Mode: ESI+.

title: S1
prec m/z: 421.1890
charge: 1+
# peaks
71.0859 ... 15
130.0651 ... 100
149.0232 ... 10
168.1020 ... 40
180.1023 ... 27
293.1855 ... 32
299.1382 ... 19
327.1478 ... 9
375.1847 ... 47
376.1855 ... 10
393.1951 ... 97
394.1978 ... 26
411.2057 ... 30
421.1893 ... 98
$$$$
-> Losses from the precursor: CO to 393.1951, CH2O2 to 375.1847. Fragments with one fitting formula: 130.0651 C9H8N+, 71.0859 C5H11+. Often a marker: 130.0651 (indole methylene); isomers are possible. Ranked ion formulas (unconfirmed): C22H30ClN2O4+, score 0.13. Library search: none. Retention 4.3 min.

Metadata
Source: Rattus norvegicus
Instrument: Q Exactive
Material: feces
Data set: ONR RatStudy
